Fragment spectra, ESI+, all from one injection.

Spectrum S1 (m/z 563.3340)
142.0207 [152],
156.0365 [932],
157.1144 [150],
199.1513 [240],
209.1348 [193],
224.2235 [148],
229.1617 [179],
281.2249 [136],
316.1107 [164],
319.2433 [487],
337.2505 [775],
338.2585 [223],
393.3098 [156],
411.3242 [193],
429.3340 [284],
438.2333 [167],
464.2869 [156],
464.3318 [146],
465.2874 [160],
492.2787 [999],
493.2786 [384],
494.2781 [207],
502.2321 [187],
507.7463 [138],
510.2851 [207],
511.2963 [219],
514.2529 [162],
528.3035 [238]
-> Best ion formula, uncertain: C27H51N2O8S+. Estimated probability 0.59. Eluted at 278 s.
Chance of each structure for C27H47NO8S [M+NH4]+: CC(CCC(=O)NC(CO)CS(=O)(=O)O)C1CCC2C3C(O)CC4CC(O)CCC4(C)C3CC(O)C12C 0.15; other 0.85
Peak formulas, by exact mass: 511.2963 = C27H45NO6S+•; 494.2781 = C23H44NO8S+ (loss of C4H7N); 492.2787 = C27H42NO5S+ (loss of H9NO3); 464.2869 = C25H40N2O6+•; 429.3340 = C23H45N2O5+; 411.3242 = C23H43N2O4+; 393.3098 = C23H41N2O3+; 281.2249 = C21H29+; 229.1617 = C13H25OS+; 209.1348 = C13H21S+; 199.1513 = C12H23S+

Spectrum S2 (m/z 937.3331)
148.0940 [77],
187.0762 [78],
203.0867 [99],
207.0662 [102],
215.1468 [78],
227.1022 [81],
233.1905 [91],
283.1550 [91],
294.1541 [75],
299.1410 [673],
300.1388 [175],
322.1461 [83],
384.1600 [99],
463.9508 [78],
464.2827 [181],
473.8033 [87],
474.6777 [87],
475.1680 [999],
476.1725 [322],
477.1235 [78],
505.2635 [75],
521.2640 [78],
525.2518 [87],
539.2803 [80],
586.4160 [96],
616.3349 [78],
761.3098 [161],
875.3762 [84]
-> Tentatively Bilirubin diglucuronide, C=CC1=C(C)C(=Cc2[nH]c(Cc3[nH]c(C=C4NC(=O)C(C)=C4C=C)c(C)c3CCC(=O)OC3OC(C(=O)O)C(O)C(O)C3O)c(CCC(=O)OC3OC(C(=O)O)C(O)C(O)C3O)c2C)NC1=O or a related isomer (C45H52N4O18, [M+H]+). Estimated probability 0.50. Eluted at 308 s.
Chance of each structure for C45H52N4O18 [M+H]+: Bilirubin diglucuronide, C=CC1=C(C)C(=Cc2[nH]c(Cc3[nH]c(C=C4NC(=O)C(C)=C4C=C)c(C)c3CCC(=O)OC3OC(C(=O)O)C(O)C(O)C3O)c(CCC(=O)OC3OC(C(=O)O)C(O)C(O)C3O)c2C)NC1=O 0.24; other 0.76
Peak formulas, by exact mass: 299.1410 = C20H17N3+•; 294.1541 = C12H24NO7+; 233.1905 = C16H25O+; 227.1022 = C10H15N2O4+; 203.0867 = C16H11+; 187.0762 = C12H11O2+

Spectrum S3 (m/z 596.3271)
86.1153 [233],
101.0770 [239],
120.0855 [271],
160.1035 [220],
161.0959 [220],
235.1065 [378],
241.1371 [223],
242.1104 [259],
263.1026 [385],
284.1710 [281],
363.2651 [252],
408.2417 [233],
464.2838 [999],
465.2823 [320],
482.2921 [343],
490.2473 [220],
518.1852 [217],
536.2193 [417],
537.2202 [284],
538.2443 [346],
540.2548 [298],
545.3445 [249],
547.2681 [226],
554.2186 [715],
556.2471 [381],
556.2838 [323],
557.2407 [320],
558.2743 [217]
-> Precursor loses C5H8O4 to 464.2838. Eluted at 308 s.

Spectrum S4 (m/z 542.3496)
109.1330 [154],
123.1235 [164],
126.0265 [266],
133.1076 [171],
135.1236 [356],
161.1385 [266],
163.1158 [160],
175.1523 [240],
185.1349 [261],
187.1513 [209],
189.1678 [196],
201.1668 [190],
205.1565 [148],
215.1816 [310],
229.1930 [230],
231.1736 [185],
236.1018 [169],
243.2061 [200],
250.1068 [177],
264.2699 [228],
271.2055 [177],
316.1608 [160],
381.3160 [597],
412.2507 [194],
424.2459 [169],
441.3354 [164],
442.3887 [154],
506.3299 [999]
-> Best ion formula, uncertain: C29H52NO6S+. Likely class: Steroids and steroid derivatives. Estimated probability 0.80. Eluted at 351 s.
Chance of each structure for C29H51NO6S [M+H]+: 3alpha,7alpha-dihydroxy-5beta-cholestan-26-oyl taurine, CC(CCCC(C)C1CCC2C3C(O)CC4CC(O)CCC4(C)C3CCC12C)C(=O)NCCS(=O)(=O)O 0.34; CCC1C(O)C2C3CCC(C(C)CCCC(=O)NCCS(=O)(=O)O)C3C(C)CC2C2(C)CCC(O)CC12 0.08; CCC1C(O)C2C3CCC(C(C)CCNS(=O)(=O)C(C)(C)C(=O)O)C3(C)CCC2C2(C)CCC(O)CC12 0.04; other 0.54
Peak formulas, by exact mass: 506.3299 = C29H48NO4S+ (loss of 2 H2O); 442.3887 = C26H52NO4+ (loss of C3O2S); 441.3354 = C29H45O3+; 412.2507 = C22H38NO4S+; 381.3160 = C27H41O+; 271.2055 = C19H27O+; 264.2699 = C18H34N+; 250.1068 = C13H16NO4+; 231.1736 = C16H23O+; 215.1816 = C13H27S+; 201.1668 = C12H25S+; 189.1678 = C11H25S+; 187.1513 = C11H23S+; 185.1349 = C11H21S+; 175.1523 = C10H23S+; 163.1158 = C8H19OS+

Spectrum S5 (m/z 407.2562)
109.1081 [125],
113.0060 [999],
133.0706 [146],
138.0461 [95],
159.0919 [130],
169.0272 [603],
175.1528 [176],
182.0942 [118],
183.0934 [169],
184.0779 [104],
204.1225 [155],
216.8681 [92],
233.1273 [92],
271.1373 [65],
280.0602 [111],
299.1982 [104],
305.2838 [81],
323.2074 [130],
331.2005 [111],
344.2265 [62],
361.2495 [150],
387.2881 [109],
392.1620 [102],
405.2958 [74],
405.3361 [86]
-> Precursor loses CH2O2 to 361.2495. Fragments with one fitting formula: 159.0919 C10H11N2+. Eluted at 457 s.

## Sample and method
Species: Mus musculus
Instrument: maXis
Genotype: germ free
Extract: ethanol-water (9:1)
Sex: female
Method: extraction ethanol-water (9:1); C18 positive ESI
Health: healthy
Study: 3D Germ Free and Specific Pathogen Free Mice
